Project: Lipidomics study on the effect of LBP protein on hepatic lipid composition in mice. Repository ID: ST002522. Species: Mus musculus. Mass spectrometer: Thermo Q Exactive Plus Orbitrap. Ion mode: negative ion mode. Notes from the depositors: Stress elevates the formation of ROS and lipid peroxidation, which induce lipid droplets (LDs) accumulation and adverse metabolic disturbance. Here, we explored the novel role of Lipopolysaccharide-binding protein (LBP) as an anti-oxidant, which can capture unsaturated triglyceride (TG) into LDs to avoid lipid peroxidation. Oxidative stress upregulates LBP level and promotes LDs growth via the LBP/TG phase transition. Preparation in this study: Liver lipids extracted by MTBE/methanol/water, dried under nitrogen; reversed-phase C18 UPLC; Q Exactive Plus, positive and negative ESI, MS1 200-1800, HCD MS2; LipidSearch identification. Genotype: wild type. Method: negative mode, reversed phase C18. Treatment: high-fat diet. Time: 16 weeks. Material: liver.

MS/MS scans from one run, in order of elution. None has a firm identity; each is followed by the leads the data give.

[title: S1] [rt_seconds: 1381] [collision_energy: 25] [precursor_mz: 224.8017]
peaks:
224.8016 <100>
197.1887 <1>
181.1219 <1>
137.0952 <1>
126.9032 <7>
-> Reads as inorganic or metal-containing ion. This scan alone may not settle the call. (p = 0.78)

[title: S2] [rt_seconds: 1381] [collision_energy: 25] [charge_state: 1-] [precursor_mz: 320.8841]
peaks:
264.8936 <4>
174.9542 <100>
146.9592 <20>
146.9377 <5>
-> Reads as inorganic or metal-containing ion. (p = 0.80)

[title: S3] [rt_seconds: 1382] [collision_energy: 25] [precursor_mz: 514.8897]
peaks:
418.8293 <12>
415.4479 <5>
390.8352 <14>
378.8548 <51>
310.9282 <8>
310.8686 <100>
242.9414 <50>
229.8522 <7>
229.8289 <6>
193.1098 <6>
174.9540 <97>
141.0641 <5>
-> Reads as inorganic or metal-containing ion. (p = 0.80)
